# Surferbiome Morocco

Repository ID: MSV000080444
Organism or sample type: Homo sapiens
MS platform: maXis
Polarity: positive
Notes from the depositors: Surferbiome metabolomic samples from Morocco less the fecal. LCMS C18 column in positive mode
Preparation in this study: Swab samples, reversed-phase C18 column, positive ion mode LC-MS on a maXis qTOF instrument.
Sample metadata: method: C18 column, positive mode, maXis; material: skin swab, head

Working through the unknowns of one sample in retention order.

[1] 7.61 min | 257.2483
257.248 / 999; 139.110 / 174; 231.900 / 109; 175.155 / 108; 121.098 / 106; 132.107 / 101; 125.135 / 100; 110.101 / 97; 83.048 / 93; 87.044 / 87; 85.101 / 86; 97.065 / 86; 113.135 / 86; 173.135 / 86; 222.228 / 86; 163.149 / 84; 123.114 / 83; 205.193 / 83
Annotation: The ion is C16H33O2+. This scan alone may not settle the call.

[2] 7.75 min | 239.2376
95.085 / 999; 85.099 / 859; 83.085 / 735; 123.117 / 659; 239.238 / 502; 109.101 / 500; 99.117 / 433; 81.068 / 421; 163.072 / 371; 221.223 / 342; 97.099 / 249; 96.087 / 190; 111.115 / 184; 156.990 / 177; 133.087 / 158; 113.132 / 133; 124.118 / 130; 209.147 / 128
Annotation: Best ion formula, uncertain: C16H31O+.

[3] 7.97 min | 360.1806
163.076 / 999 "C10H11O2+"; 105.034 / 288 "C7H5O+"; 164.079 / 204; 341.307 / 115; 97.100 / 84 "C7H13+"; 141.168 / 79; 155.180 / 76; 193.197 / 76; 249.253 / 76; 229.120 / 75; 110.109 / 73; 145.927 / 71; 180.186 / 70; 116.076 / 67; 198.102 / 67; 99.119 / 66 "C7H15+"; 133.105 / 65; 267.272 / 64
Annotation: The ion is C20H26NO5+. This scan alone may not settle the call.

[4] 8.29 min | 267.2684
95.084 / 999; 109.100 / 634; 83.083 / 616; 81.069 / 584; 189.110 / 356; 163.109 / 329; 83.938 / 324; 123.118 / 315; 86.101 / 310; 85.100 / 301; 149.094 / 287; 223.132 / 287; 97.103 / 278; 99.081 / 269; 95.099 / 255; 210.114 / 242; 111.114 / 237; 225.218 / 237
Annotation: Best ion formula, uncertain: C18H35O+. Much of the strong signal is not assigned to this ion.

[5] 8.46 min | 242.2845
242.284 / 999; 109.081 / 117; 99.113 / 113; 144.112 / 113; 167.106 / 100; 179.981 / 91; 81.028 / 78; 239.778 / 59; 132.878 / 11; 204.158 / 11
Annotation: Best ion formula, uncertain: C16H36N+. This scan alone may not settle the call.

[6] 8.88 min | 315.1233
149.059 / 999 "C9H9O2+"; 105.032 / 204; 254.214 / 189; 245.093 / 109; 91.070 / 107; 120.118 / 107; 255.156 / 100; 149.012 / 95; 99.042 / 92; 150.060 / 88; 256.129 / 87; 297.248 / 85; 313.367 / 83; 106.070 / 82; 203.148 / 82; 90.052 / 78; 296.190 / 76; 148.086 / 71
Annotation: [M+H]+ of C18H18O5; best candidate, uncertain: Diethylene glycol dibenzoate, O=C(OCCOCCOC(=O)c1ccccc1)c1ccccc1.
Candidates for C18H18O5 [M+H]+, with the chance of each: Diethylene glycol dibenzoate, O=C(OCCOCCOC(=O)c1ccccc1)c1ccccc1, p=0.54; something else, p=0.46

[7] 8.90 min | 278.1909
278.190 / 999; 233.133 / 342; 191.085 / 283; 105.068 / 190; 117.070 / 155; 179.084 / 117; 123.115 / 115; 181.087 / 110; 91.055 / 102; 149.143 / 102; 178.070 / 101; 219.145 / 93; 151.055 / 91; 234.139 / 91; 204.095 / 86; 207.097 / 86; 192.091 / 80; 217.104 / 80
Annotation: Best ion formula, uncertain: C20H24N+.

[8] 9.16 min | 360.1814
163.076 / 999 "C10H11O2+"; 105.033 / 295 "C7H5O+"; 164.077 / 176; 165.079 / 48; 344.148 / 45; 108.012 / 38; 106.041 / 38; 93.005 / 35; 150.065 / 34; 163.010 / 34; 324.216 / 34; 237.184 / 33; 104.874 / 30; 145.100 / 30; 161.130 / 29; 221.120 / 29; 226.943 / 28; 293.102 / 28
Annotation: Best ion formula, uncertain: C20H26NO5+. This scan alone may not settle the call.

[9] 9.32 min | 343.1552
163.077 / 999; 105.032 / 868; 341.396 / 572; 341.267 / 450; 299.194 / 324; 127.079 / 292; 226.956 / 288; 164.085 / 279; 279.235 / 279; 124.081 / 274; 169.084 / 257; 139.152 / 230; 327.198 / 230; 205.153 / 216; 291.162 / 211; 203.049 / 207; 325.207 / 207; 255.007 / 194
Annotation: The ion is C20H23O5+. This scan alone may not settle the call. Much of the strong signal is not assigned to this ion.

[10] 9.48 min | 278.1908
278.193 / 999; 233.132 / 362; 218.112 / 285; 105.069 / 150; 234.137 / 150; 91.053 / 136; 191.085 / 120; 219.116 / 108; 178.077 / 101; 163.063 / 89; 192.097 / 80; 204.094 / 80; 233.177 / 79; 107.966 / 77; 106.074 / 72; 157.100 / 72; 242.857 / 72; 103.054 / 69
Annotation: The ion is C20H24N+.

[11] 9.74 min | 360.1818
163.076 / 999 "C10H11O2+"; 105.034 / 156 "C7H5O+"; 164.079 / 136; 106.038 / 55; 165.087 / 41; 139.027 / 23; 143.107 / 21; 226.953 / 21; 343.211 / 21; 355.089 / 21
Annotation: [M+NH4]+ of C20H22O5; best candidate, uncertain: Di(propylene glycol) dibenzoate, CC(COCC(C)OC(=O)c1ccccc1)OC(=O)c1ccccc1. Likely class: Benzene and substituted derivatives. This scan alone may not settle the call.
Candidates for C20H22O5 [M+NH4]+, with the chance of each: Di(propylene glycol) dibenzoate, CC(COCC(C)OC(=O)c1ccccc1)OC(=O)c1ccccc1, p=0.56; 2-(2-benzoyloxypropoxy)propyl benzoate, CC(COC(=O)c1ccccc1)OCC(C)OC(=O)c1ccccc1, p=0.10; 2-(1-benzoyloxypropan-2-yloxy)propyl benzoate, CC(COC(=O)c1ccccc1)OC(C)COC(=O)c1ccccc1, p=0.05; 3-(3-benzoyloxypropoxy)propyl benzoate, O=C(OCCCOCCCOC(=O)c1ccccc1)c1ccccc1, p=0.04; something else, p=0.25
